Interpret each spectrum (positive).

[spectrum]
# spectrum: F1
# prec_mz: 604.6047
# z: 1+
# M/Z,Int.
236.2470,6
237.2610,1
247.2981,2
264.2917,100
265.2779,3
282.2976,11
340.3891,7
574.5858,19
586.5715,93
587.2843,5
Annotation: Tentative composition C40H78NO2+. This scan alone may not settle the call. Retention 1424 s.

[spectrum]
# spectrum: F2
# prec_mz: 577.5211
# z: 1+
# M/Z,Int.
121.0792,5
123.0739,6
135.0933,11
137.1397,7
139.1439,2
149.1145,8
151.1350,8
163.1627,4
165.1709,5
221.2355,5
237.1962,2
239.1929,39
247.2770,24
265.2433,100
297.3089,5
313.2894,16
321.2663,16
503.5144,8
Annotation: Ion formula C37H69O4+; adduct and structure open. This scan alone may not settle the call. Some main peaks are unassigned, so the spectrum may be mixed. Retention 1404 s.

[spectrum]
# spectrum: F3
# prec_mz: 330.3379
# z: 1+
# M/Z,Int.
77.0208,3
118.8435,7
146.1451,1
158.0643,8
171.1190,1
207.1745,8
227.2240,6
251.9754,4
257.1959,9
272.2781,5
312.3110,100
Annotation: Tentative composition C20H44NO2+. Some main peaks are unassigned, so the spectrum may be mixed. Retention 1415 s.

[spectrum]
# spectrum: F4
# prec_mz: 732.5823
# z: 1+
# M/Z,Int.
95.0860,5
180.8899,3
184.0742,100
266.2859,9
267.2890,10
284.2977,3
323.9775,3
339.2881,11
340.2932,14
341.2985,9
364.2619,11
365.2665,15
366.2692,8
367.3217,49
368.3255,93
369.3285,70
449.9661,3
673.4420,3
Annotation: Tentative composition C41H81NO7P+. What was isolated is the M+2 isotope of that ion. Retention 1385 s.

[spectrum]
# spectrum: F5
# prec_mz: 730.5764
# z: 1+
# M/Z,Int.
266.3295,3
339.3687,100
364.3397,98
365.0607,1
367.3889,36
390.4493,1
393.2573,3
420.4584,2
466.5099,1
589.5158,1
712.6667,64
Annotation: Ion formula C41H81NO7P+; adduct and structure open. This scan alone may not settle the call. Some main peaks are unassigned, so the spectrum may be mixed. Retention 1389 s.

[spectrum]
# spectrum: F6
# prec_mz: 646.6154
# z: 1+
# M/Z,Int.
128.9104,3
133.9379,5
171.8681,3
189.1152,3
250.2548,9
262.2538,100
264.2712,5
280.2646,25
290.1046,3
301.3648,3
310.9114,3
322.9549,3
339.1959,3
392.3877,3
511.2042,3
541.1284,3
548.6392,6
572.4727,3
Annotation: Ion C42H80NO3+, likely [M+H]+ of C42H79NO3; structure open. This scan alone may not settle the call. Retention 1428 s.
Peak assignments: 250.2548 C17H32N+; 262.2538 C18H32N+; 280.2646 C18H34NO+

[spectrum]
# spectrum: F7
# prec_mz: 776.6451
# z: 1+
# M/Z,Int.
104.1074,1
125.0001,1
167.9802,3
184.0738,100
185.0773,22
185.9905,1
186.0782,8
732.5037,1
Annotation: Likely the lipid PC O-36:1 (C44H88NO7P, [M+H]+). What was isolated is the M+2 isotope of that ion. Retention 1389 s.

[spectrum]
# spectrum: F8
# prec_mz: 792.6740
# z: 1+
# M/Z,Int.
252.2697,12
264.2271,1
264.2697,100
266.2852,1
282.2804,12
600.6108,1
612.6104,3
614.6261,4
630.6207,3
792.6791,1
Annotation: Likely the lipid HexCer 42:2;O2 (C48H91NO8, [M+H-H2O]+). Retention 1418 s.
Peak assignments: 252.2697 C17H34N+; 264.2697 C18H34N+; 282.2804 C18H36NO+; 614.6261 C42H80NO+; 792.6791 C48H90NO7+ precursor

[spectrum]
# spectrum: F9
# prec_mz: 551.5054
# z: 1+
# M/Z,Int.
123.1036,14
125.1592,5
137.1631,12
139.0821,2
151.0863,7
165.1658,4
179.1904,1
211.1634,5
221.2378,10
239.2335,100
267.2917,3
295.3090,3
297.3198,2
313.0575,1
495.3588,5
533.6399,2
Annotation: Ion formula C35H67O4+; adduct and structure open. This scan alone may not settle the call. Some main peaks are unassigned, so the spectrum may be mixed. Retention 1401 s.

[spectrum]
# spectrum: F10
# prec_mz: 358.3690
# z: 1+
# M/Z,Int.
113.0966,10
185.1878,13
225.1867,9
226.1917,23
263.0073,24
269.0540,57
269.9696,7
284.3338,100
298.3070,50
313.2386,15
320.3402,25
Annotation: Tentative composition C22H48NO2+. Retention 1437 s.

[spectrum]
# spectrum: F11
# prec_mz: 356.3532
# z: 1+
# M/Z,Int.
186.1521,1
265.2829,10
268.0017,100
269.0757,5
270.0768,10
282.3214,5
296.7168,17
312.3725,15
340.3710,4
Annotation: Ion formula C22H46NO2+; adduct and structure open. Some main peaks are unassigned, so the spectrum may be mixed. Retention 1407 s.

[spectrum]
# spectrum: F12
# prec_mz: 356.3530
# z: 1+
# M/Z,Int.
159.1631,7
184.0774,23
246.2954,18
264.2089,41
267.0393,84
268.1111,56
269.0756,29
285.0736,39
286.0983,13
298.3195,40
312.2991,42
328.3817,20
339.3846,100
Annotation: Tentative composition C22H46NO2+. Some main peaks are unassigned, so the spectrum may be mixed. Retention 1387 s.

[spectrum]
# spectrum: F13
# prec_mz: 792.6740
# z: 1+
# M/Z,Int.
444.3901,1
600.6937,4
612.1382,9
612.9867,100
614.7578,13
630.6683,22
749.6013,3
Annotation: Ion formula C48H90NO7+; adduct and structure open. This scan alone may not settle the call. Some main peaks are unassigned, so the spectrum may be mixed. Retention 1418 s.

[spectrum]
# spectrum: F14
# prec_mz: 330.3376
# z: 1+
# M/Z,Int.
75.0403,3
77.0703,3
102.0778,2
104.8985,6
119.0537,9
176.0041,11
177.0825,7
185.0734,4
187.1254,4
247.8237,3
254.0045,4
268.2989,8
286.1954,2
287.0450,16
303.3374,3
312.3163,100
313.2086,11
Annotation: Tentative composition C20H44NO2+. Some main peaks are unassigned, so the spectrum may be mixed. Retention 1398 s.

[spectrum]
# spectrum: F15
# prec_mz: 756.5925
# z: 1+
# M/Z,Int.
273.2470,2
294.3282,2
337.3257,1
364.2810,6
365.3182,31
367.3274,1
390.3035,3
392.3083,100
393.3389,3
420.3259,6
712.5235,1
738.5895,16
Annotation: Tentative composition C43H83NO7P+. Retention 1413 s.
Peak assignments: 365.3182 C20H46O3P+; 420.3259 C22H47NO4P+

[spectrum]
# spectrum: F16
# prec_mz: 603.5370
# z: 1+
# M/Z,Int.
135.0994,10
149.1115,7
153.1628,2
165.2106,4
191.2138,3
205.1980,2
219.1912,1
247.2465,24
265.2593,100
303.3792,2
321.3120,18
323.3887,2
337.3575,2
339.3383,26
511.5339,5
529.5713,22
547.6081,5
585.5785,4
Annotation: Ion formula C39H71O4+; adduct and structure open. This scan alone may not settle the call. Some main peaks are unassigned, so the spectrum may be mixed. Retention 1411 s.

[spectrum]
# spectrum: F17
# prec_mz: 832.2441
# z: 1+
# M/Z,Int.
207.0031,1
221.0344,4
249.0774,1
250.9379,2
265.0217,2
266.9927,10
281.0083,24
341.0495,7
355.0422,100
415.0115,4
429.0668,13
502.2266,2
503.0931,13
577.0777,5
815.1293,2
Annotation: Reads as siloxane background ion. This scan alone may not settle the call. Retention 1425 s.

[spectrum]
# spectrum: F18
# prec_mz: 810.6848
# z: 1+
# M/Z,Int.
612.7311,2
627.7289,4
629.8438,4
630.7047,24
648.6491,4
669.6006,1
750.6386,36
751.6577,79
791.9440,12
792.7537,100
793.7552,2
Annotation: Tentative composition C48H92NO8+. This scan alone may not settle the call. Some main peaks are unassigned, so the spectrum may be mixed. Retention 1417 s.

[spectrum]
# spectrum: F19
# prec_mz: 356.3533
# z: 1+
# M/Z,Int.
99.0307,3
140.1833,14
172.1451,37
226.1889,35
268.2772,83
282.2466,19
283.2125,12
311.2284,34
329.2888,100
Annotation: Ion formula C22H46NO2+; adduct and structure open. Some main peaks are unassigned, so the spectrum may be mixed. Retention 1397 s.

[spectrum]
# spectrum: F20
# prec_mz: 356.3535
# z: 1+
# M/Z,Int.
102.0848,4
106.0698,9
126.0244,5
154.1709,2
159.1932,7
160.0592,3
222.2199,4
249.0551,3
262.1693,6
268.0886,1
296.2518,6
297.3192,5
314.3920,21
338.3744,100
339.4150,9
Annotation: Ion formula C22H46NO2+; adduct and structure open. Some main peaks are unassigned, so the spectrum may be mixed. Retention 1418 s.

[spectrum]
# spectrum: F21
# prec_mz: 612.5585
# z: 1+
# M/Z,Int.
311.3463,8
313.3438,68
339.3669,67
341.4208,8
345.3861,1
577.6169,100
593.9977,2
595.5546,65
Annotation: Ion formula C37H74NO5+; adduct and structure open. This scan alone may not settle the call. Some main peaks are unassigned, so the spectrum may be mixed. Retention 1410 s.

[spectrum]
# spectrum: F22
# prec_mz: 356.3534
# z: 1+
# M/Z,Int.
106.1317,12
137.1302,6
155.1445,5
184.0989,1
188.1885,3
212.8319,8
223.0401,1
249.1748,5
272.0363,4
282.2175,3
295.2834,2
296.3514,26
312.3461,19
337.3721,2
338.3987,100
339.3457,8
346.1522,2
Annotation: Ion formula C22H46NO2+; adduct and structure open. Some main peaks are unassigned, so the spectrum may be mixed. Retention 1436 s.

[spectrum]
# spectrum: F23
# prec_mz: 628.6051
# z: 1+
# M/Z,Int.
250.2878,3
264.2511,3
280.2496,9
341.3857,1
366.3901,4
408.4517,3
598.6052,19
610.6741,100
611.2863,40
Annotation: Reads as inorganic or metal-containing ion. Retention 1426 s.

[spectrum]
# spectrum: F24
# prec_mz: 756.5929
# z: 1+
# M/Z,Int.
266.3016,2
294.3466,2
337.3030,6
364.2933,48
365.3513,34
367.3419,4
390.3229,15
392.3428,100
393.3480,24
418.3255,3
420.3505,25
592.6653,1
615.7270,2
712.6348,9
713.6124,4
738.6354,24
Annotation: Tentative composition C43H83NO7P+. This scan alone may not settle the call. Retention 1404 s.

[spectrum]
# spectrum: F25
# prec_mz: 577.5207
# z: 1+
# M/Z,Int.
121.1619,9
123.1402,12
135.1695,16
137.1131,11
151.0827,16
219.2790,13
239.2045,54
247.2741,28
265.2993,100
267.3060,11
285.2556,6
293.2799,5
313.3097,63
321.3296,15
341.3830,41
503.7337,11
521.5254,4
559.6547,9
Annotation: Tentative composition C37H69O4+. This scan alone may not settle the call. Some main peaks are unassigned, so the spectrum may be mixed. Retention 1413 s.

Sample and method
Species: Homo sapiens
Acquired on: LTQ Orbitrap Velos
Preparation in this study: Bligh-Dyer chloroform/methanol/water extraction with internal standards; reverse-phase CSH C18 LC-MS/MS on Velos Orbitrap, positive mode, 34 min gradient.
Treatment: viral protein NSP10 plasmid
Strain: HEK293T
Time: 48 h
Material: cells
Data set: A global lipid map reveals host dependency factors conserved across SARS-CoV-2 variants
